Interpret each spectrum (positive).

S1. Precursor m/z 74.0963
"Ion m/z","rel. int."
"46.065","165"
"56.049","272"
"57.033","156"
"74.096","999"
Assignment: Composition C4H12N+; not identified further. This scan alone may not settle the call. The spectrum may be mixed. It comes off at 1.5 min. Energy setting: 50.

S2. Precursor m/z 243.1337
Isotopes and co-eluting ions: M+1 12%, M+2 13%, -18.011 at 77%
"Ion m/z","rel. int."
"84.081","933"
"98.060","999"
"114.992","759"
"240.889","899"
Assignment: Tentative composition C11H19N2O4+. Estimated probability 0.83. It comes off at 1.5 min. Energy setting: 50.
Peak formulas, by exact mass: 84.081 C5H10N+ loss of C6H9NO4; 98.060 C5H8NO+ loss of C6H11NO3

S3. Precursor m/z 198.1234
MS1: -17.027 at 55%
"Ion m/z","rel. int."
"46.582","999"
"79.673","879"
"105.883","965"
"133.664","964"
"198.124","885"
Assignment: Tentative composition C9H16N3O2+. This scan alone may not settle the call. Much of the strong signal is not assigned to this ion. It comes off at 1.5 min. Energy setting: 50.

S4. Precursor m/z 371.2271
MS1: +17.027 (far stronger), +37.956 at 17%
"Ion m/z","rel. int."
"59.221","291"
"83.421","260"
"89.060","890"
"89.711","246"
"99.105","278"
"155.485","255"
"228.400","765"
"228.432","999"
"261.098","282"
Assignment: Tentative composition C16H35O9+. This ion alone may not settle the call. Much of the strong signal is not assigned to this ion. It comes off at 1.5 min. Energy setting: 50.

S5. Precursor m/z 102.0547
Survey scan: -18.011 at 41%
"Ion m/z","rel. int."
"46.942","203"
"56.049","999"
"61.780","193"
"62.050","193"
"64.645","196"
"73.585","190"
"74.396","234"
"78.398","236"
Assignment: Composition C4H8NO2+; not identified further. May be an in-source fragment. Much of the strong signal is not assigned to this ion. It comes off at 1.5 min. Energy setting: 50.

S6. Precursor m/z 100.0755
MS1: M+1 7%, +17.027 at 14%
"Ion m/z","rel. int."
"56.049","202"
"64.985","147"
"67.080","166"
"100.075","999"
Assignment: Composition C5H10NO+; not identified further. It comes off at 1.5 min. Energy setting: 50.

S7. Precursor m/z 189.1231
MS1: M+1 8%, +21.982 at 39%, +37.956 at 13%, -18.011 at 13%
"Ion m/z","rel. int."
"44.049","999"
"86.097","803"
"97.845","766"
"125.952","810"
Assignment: Composition C8H17N2O3+; not identified further. Estimated probability 0.97. It comes off at 1.5 min. Energy setting: 50.
Peak formulas, by exact mass: 44.049 C2H6N+ loss of C6H11NO3; 86.097 C5H12N+ loss of C3H5NO3

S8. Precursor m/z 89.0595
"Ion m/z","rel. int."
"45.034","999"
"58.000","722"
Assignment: Composition C4H9O2+; not identified further. This scan alone may not settle the call. Estimated probability 0.97. It comes off at 1.5 min. Energy setting: 50.
Peak formulas, by exact mass: 45.034 C2H5O+ loss of C2H4O

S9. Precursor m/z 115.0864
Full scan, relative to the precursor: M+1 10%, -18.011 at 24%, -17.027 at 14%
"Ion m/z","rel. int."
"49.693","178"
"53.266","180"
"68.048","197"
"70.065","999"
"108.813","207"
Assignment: Likely formula C5H10N2O ([M+H]+, ion C5H11N2O+). Estimated probability 0.91. It comes off at 1.5 min. Energy setting: 50.
Peak formulas, by exact mass: 70.065 C4H8N+ loss of CH3NO
Possible structures (probability): 3-aminopiperidin-2-one, NC1CCCNC1=O as [M+H]+, p=12%; Ornithine, NCCCC(N)C(=O)O as [M+H-H2O]+, p=12%; prolinamide, NC(=O)C1CCCN1 as [M+H]+, p=11%; other, p=65%

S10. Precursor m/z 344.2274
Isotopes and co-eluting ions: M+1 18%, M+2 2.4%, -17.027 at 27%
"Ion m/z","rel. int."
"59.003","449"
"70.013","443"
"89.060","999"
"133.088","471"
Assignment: Tentative composition C14H34NO8+. Estimated probability 0.67. It comes off at 1.5 min. Energy setting: 50.
Peak formulas, by exact mass: 89.060 C4H9O2+

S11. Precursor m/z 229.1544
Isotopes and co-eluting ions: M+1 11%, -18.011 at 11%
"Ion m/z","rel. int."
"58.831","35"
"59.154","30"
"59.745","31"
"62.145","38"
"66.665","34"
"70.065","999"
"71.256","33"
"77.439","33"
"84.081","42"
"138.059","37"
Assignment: Composition C11H21N2O3+; not identified further. Estimated probability 0.93. It comes off at 1.5 min. Energy setting: 50.
Peak formulas, by exact mass: 70.065 C4H8N+ loss of C7H13NO3; 84.081 C5H10N+ loss of C6H11NO3

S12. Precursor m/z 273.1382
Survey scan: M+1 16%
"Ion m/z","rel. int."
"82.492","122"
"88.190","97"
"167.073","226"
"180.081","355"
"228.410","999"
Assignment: Likely formula C19H16N2 ([M+H]+, ion C19H17N2+). Much of the strong signal is not assigned to this ion. It comes off at 1.5 min. Energy setting: 50.

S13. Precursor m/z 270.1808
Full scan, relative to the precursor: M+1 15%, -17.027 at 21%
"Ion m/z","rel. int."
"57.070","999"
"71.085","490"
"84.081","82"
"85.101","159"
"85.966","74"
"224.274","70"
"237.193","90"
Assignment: Composition C13H24N3O3+; not identified further. This scan alone may not settle the call. Estimated probability 0.92. It comes off at 1.5 min. Energy setting: 50.
Peak formulas, by exact mass: 57.070 C4H9+; 71.085 C5H11+ loss of C8H13N3O3; 84.081 C5H10N+ loss of C8H14N2O3; 85.101 C6H13+ loss of C7H11N3O3

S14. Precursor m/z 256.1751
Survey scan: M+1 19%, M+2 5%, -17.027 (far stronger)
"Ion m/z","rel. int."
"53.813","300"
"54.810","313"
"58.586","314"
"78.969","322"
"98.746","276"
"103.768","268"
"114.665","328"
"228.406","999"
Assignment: Tentative composition C10H26NO6+. This ion alone may not settle the call. Much of the strong signal is not assigned to this ion. It comes off at 1.5 min. Energy setting: 50.

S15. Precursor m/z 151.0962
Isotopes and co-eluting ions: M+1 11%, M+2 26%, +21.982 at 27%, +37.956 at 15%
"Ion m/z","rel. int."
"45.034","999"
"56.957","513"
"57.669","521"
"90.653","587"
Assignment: Composition C6H15O4+; not identified further. Much of the strong signal is not assigned to this ion. It comes off at 1.5 min. Energy setting: 50.

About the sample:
MS platform: Thermo Orbitrap Exploris 240
Sample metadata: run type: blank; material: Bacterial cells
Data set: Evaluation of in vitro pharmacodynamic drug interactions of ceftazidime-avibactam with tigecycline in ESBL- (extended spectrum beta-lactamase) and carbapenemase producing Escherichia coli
